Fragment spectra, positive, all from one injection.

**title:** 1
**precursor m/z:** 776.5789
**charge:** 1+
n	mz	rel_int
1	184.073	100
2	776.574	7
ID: Tentatively the lipid PC 34:1;O (C42H82NO9P, [M+H]+). (p = 0.58).
Peak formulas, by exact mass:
  776.574 C42H83NO9P+ (precursor)
  184.073 C5H15NO4P+

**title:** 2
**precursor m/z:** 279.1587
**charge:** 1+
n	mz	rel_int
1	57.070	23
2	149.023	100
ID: [M+H]+ of C16H22O4; a weak lead is Dibutyl phthalate, CCCCOC(=O)c1ccccc1C(=O)OCCCC or something close to it. (p = 0.55).
Ranked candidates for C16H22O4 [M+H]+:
  Dibutyl phthalate, CCCCOC(=O)c1ccccc1C(=O)OCCCC (0.55)
  Diisobutyl phthalate, CC(C)COC(=O)c1ccccc1C(=O)OCC(C)C (0.11)
  not listed (0.34)
Peak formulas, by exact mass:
  149.023 C8H5O3+
  57.070 C4H9+

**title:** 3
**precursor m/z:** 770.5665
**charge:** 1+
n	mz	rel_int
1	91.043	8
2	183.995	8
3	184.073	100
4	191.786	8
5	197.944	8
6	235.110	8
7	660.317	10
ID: Best ion formula, uncertain: C43H81NO8P+. (p = 0.66).
Peak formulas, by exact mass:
  235.110 C17H15O+
  184.073 C5H15NO4P+

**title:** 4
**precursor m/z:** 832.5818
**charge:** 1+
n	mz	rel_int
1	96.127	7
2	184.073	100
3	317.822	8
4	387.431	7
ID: Likely formula C48H82NO8P ([M+H]+, ion C48H83NO8P+). (p = 0.81).
Peak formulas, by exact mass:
  184.073 C5H15NO4P+

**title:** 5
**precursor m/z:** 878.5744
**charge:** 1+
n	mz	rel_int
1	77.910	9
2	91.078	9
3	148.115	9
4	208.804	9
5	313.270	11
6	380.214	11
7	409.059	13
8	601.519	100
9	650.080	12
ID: Best ion formula, uncertain: C45H85NO13P+. (p = 0.76).

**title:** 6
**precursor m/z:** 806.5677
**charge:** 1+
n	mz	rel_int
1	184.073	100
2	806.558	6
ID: Likely formula C46H80NO8P ([M+H]+, ion C46H81NO8P+). Class: Glycerophospholipids. (p = 0.88).
Peak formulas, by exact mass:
  806.558 C46H81NO8P+ (precursor)
  184.073 C5H15NO4P+

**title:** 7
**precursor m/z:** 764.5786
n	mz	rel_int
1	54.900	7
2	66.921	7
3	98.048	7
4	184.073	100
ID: Tentatively the lipid PS O-35:0 (C41H82NO9P, [M+H]+). (p = 0.64).
Peak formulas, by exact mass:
  184.073 C5H15NO4P+

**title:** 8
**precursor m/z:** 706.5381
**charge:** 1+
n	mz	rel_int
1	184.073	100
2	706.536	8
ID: Likely the lipid PC 30:0 (C38H76NO8P, [M+H]+). A better scan would help confirm this. (p = 0.84).
Peak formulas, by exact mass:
  706.536 C38H77NO8P+ (precursor)
  184.073 C5H15NO4P+

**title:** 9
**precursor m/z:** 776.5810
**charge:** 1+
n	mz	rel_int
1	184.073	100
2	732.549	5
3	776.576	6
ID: Tentatively the lipid PC 34:1;O (C42H82NO9P, [M+H]+). (p = 0.51).
Peak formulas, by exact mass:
  776.576 C42H83NO9P+ (precursor)
  732.549 C40H79NO8P+ (C2H4O lost)
  184.073 C5H15NO4P+

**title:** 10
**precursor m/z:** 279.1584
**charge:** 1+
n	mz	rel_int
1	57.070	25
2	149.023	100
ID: [M+H]+ of C16H22O4; a weak lead is Dibutyl phthalate, CCCCOC(=O)c1ccccc1C(=O)OCCCC or something close to it. Class: Benzene and substituted derivatives. (p = 0.52).
Ranked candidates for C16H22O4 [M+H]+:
  Dibutyl phthalate, CCCCOC(=O)c1ccccc1C(=O)OCCCC (0.52)
  Diisobutyl phthalate, CC(C)COC(=O)c1ccccc1C(=O)OCC(C)C (0.15)
  not listed (0.33)
Peak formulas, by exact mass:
  149.023 C8H5O3+
  57.070 C4H9+

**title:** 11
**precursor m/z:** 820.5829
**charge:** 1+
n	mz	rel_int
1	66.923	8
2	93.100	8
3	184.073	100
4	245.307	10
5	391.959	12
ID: Best ion formula, uncertain: C47H83NO8P+. Class: Glycerophospholipids. (p = 0.82).
Peak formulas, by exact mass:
  184.073 C5H15NO4P+

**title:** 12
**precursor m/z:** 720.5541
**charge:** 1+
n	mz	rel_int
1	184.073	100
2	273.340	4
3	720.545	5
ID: Likely formula C39H78NO8P ([M+H]+, ion C39H79NO8P+). Class: Glycerophospholipids. (p = 0.92).
Peak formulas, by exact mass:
  720.545 C39H79NO8P+ (precursor)
  184.073 C5H15NO4P+

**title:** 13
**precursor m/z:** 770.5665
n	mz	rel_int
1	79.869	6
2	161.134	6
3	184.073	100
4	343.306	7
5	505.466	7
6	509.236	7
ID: Best ion formula, uncertain: C43H81NO8P+. (p = 0.72).
Peak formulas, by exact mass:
  184.073 C5H15NO4P+

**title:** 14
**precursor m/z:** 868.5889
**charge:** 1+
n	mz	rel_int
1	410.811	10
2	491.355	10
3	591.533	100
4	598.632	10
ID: Likely formula C44H83O13P ([M+NH4]+, ion C44H87NO13P+). (p = 0.81).
Peak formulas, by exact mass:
  591.533 C38H71O4+
  491.355 C26H51O8+

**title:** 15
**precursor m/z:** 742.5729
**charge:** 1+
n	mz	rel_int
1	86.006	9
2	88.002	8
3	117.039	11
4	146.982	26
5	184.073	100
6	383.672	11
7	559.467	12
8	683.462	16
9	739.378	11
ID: Ranked ion formulas (unconfirmed): C40H82NNaO7P+ (score 0.29, explains 48%). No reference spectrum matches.

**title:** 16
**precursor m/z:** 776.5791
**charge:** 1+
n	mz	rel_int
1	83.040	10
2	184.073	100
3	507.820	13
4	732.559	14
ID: Best ion formula, uncertain: C42H83NO9P+. Class: Glycerophospholipids. (p = 0.88).
Peak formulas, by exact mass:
  184.073 C5H15NO4P+

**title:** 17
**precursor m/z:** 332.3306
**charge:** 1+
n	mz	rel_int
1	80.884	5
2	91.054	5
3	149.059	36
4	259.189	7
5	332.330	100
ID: Best ion formula, uncertain: C23H42N+.

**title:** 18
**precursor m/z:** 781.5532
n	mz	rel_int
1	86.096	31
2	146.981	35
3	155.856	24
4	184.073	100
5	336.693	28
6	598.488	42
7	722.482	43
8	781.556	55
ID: Composition C42H80NNaO8P+; not identified further. Class: Glycerophospholipids. What was isolated is the M+1 isotope of that ion. (p = 0.94).

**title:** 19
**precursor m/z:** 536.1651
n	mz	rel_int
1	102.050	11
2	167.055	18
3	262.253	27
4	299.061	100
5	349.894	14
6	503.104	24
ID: Likely siloxane background ion. A better scan would help confirm this. (p = 0.93).

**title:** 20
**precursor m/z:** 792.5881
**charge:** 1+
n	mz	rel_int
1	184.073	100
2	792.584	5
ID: Likely formula C46H82NO7P ([M+H]+, ion C46H83NO7P+). Class: Glycerophospholipids. (p = 0.81).
Peak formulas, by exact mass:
  792.584 C46H83NO7P+ (precursor)
  184.073 C5H15NO4P+

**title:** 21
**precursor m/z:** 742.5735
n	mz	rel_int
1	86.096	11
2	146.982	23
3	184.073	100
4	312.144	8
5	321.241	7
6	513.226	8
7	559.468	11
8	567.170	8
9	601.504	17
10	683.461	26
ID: Likely the lipid PC O-34:3 (C42H80NO7P, [M+H]+). (p = 0.77).
Peak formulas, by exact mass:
  559.468 C36H63O4+
  321.241 C20H33O3+
  184.073 C5H15NO4P+
  86.096 C5H12N+

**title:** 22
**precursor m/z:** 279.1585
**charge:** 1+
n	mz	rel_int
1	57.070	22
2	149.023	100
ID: [M+H]+ of C16H22O4; a weak lead is Dibutyl phthalate, CCCCOC(=O)c1ccccc1C(=O)OCCCC or something close to it. Class: Benzene and substituted derivatives. (p = 0.52).
Ranked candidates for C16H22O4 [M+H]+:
  Dibutyl phthalate, CCCCOC(=O)c1ccccc1C(=O)OCCCC (0.52)
  Diisobutyl phthalate, CC(C)COC(=O)c1ccccc1C(=O)OCC(C)C (0.15)
  not listed (0.33)
Peak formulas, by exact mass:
  149.023 C8H5O3+
  57.070 C4H9+

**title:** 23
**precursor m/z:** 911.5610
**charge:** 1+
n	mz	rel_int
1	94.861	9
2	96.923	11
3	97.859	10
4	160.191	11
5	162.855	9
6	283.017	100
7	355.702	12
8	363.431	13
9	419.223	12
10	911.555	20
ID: Likely the lipid PI 38:3 (C47H85O13P, [M+Na]+). (p = 0.80).
Peak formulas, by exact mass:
  911.555 C47H85NaO13P+ (precursor)
  419.223 C18H36NaO9+
  283.017 C6H13NaO9P+

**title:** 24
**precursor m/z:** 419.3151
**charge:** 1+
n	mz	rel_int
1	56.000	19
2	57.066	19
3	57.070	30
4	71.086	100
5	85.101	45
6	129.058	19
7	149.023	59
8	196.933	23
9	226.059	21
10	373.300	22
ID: Ranked ion formulas (unconfirmed): C26H43O4+ (score 0.74, explains 52%). The first would be C26H42O4 as [M+H]+. Under C26H43O4+: main product ions: 149.023 C8H5O3+, 85.101 C6H13+, 71.086 C5H11+, 57.070 C4H9+. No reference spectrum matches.

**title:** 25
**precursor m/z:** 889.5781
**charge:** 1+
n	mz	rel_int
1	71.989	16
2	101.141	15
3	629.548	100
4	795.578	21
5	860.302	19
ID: Likely formula C47H85O13P ([M+H]+, ion C47H86O13P+). (p = 0.81).
Peak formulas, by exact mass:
  629.548 C41H73O4+

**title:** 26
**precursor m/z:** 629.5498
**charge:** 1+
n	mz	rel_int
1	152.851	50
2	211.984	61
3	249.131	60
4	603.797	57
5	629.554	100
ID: Likely inorganic or metal-containing ion. (p = 0.65).

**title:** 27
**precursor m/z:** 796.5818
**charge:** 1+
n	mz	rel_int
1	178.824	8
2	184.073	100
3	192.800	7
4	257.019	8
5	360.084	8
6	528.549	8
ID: Best ion formula, uncertain: C45H83NO8P+. (p = 0.59).
Peak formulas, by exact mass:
  528.549 C37H70N+
  257.019 C10H10O6P+
  184.073 C5H15NO4P+

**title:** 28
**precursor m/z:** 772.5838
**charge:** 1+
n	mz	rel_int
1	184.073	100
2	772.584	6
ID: Likely formula C43H82NO8P ([M+H]+, ion C43H83NO8P+). Class: Glycerophospholipids. A better scan would help confirm this. (p = 0.84).
Peak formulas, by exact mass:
  772.584 C43H83NO8P+ (precursor)
  184.073 C5H15NO4P+

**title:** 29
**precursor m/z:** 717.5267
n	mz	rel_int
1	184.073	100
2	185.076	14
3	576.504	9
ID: Composition C39H75NO8P+; not identified further. Class: Glycerophospholipids. What was isolated is the M+1 isotope of that ion. (p = 0.97).

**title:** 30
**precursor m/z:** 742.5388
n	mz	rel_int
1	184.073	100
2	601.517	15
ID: Best ion formula, uncertain: C41H77NO8P+. (p = 0.72).
Peak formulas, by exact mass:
  601.517 C39H69O4+
  184.073 C5H15NO4P+

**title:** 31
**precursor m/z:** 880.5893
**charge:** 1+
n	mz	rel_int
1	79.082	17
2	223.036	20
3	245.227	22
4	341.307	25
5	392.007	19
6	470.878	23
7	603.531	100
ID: Best ion formula, uncertain: C45H87NO13P+. Class: Glycerophospholipids. (p = 0.80).
Peak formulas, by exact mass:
  603.531 C39H71O4+
  341.307 C24H39N+•
  245.227 C18H29+
  223.036 C7H12O6P+

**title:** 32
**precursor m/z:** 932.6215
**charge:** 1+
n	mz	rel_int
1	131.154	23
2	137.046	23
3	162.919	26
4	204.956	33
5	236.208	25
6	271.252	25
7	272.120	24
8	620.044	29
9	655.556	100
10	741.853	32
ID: Best ion formula, uncertain: C49H91NO13P+.

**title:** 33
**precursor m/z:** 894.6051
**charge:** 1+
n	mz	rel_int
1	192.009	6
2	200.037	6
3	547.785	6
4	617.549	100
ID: Likely the lipid PI 37:2 (C46H85O13P, [M+NH4]+). (p = 0.81).
Peak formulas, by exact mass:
  617.549 C40H73O4+

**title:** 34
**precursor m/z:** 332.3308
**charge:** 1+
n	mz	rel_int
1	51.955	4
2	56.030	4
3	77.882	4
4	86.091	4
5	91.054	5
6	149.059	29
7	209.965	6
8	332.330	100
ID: Composition C23H42N+; not identified further. A better scan would help confirm this.

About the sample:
Organism: Homo sapiens
Acquired on: Thermo Q Exactive Orbitrap
Study design: Lipidomics of CWR22res prostate cancer cells comparing empty-vector control with THEM6 overexpression. Part of a study of how THEM6 shapes lipid remodelling, especially ether lipids, in castration-resistant prostate cancer. Each line was run in three biological replicates with three injection sets.
Genotype: THEM6 overexpression
Extract: butanol-methanol 1:1
Strain: CWR22res
Material: prostate cancer cells
Run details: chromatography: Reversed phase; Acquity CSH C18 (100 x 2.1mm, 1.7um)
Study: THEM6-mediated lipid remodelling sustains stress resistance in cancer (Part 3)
